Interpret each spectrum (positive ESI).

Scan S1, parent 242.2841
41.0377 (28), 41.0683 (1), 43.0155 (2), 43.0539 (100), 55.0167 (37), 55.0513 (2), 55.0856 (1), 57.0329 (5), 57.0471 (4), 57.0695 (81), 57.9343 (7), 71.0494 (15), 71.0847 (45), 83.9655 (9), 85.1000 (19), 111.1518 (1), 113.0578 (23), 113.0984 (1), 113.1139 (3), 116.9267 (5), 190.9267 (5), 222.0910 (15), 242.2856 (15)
Ion formula C16H36N+; adduct and structure open. Likely class: Organonitrogen compounds. A better scan would help confirm this. Elutes at 119 s.
Annotated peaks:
41.0377 = C3H5+
43.0539 = C3H7+
57.0695 = C4H9+
71.0847 = C5H11+
85.1000 = C6H13+
242.2856 = precursor

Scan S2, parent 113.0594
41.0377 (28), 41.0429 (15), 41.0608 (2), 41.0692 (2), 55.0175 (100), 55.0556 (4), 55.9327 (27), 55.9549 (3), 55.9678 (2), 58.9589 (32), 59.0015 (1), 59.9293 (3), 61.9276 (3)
Ion formula C6H9O2+; adduct and structure open. A better scan would help confirm this. Elutes at 121 s.
Annotated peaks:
41.0377 = C3H5+ loss of C3H4O2
55.0175 = C3H3O+ loss of C3H6O

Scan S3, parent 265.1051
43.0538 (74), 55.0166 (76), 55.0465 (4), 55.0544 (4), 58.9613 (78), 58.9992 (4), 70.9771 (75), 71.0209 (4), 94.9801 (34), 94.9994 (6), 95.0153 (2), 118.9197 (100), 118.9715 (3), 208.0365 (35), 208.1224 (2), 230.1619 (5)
Tentative composition C12H18NaO5+. A better scan would help confirm this. Much of the strong signal is not assigned to this ion. Elutes at 121 s.

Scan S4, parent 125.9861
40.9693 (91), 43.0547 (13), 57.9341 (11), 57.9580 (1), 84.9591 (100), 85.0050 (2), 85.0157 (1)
Reads as inorganic or metal-containing ion. A better scan would help confirm this. Elutes at 121 s.

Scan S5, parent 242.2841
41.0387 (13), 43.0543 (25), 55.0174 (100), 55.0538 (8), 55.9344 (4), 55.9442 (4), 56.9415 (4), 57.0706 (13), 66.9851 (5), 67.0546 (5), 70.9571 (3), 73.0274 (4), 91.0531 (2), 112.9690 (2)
Ion formula C16H36N+; adduct and structure open. A better scan would help confirm this. Much of the strong signal is not assigned to this ion. Elutes at 122 s.

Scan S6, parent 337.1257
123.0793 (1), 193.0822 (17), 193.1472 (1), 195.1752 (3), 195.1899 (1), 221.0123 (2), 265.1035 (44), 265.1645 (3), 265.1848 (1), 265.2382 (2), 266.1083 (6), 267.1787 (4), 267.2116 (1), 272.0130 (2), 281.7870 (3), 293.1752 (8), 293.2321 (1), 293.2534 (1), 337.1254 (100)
Tentative composition C15H22NaO7+. A better scan would help confirm this. Elutes at 123 s.
Annotated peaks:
193.0822 = C9H14NaO3+
265.1035 = C12H18NaO5+ loss of C3H4O2
337.1254 = precursor

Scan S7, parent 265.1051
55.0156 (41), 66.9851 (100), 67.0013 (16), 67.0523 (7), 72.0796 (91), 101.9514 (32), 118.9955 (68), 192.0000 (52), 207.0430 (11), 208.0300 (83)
Tentative composition C12H18NaO5+. A better scan would help confirm this. Much of the strong signal is not assigned to this ion. Elutes at 123 s.

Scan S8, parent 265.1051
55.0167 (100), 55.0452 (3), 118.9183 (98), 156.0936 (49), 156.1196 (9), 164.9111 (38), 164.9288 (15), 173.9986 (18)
Tentative composition C12H18NaO5+. A better scan would help confirm this. Much of the strong signal is not assigned to this ion. Elutes at 125 s.

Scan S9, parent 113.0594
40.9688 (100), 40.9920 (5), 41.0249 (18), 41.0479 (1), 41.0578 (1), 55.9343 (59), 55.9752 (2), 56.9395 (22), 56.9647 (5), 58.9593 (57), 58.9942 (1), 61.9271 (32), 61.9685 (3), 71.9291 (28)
Tentative composition C6H9O2+. Much of the strong signal is not assigned to this ion. Elutes at 125 s.

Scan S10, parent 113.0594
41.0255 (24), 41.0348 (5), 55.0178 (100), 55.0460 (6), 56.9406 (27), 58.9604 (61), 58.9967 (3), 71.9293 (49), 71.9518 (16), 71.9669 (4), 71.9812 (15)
Likely formula C6H8O2 ([M+H]+, ion C6H9O2+). Much of the strong signal is not assigned to this ion. Elutes at 127 s.

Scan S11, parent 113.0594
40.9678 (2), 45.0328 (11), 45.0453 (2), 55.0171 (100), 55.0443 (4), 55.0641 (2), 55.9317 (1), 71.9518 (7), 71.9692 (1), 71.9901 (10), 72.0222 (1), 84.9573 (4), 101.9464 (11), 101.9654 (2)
Tentative composition C6H9O2+. Elutes at 135 s.
Annotated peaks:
45.0328 = C2H5O+ loss of C4H4O
55.0171 = C3H3O+ loss of C3H6O

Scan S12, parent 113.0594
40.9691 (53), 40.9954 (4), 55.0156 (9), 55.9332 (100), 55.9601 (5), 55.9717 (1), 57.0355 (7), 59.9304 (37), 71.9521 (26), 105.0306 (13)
Tentative composition C6H9O2+. Much of the strong signal is not assigned to this ion. Elutes at 136 s.

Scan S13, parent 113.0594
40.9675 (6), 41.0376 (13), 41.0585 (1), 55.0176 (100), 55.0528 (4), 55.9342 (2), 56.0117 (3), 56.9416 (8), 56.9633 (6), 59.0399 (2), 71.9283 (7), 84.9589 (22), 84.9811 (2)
Likely formula C6H8O2 ([M+H]+, ion C6H9O2+). A better scan would help confirm this. Elutes at 139 s.
Annotated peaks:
41.0376 = C3H5+ loss of C3H4O2
55.0176 = C3H3O+ loss of C3H6O

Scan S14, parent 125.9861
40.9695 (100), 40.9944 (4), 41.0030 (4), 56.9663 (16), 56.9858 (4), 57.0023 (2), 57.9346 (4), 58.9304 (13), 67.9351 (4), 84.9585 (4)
Reads as inorganic or metal-containing ion. Elutes at 140 s.

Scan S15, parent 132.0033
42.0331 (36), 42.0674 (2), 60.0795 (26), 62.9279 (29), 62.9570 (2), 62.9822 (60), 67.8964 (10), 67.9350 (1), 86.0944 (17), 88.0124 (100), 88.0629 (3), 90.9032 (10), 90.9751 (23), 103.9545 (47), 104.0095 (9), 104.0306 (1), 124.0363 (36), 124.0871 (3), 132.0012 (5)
Reads as inorganic or metal-containing ion. A better scan would help confirm this. Elutes at 143 s.

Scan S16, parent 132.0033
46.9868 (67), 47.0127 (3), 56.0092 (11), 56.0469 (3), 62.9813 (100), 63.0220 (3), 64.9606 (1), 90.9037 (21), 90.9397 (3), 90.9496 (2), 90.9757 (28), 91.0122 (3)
Reads as inorganic or metal-containing ion. Elutes at 143 s.

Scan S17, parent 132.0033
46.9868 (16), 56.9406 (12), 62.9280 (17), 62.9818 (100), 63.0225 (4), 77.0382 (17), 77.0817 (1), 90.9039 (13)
Reads as inorganic or metal-containing ion. Elutes at 144 s.

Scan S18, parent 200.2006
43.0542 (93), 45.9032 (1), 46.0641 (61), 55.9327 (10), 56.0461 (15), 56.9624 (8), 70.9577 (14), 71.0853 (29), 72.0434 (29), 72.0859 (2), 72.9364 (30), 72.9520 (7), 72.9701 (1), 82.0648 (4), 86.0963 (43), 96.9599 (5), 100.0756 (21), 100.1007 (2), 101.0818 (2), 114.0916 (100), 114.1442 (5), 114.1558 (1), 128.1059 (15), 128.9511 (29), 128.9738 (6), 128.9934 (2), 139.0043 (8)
Likely formula C12H25NO ([M+H]+, ion C12H26NO+). Elutes at 145 s.
Annotated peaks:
43.0542 = C3H7+
46.0641 = C2H8N+
71.0853 = C5H11+
72.0434 = C3H6NO+
86.0963 = C5H12N+
100.0756 = C5H10NO+
114.0916 = C6H12NO+ loss of C6H14
128.1059 = C7H14NO+ loss of C5H12
Chance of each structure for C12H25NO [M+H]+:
N,N-Dimethyldecanamide, CCCCCCCCCC(=O)N(C)C, p=0.07
1-aminododecan-3-one, CCCCCCCCCC(=O)CCN, p=0.04
Dodecanamide, CCCCCCCCCCCC(N)=O, p=0.03
something else, p=0.86

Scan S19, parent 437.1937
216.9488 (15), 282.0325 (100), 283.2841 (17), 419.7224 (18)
Tentative composition C24H30NaO6+. A better scan would help confirm this. Much of the strong signal is not assigned to this ion. Elutes at 145 s.

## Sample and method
Run type: blank
Project: Thapsia Chemical Defense
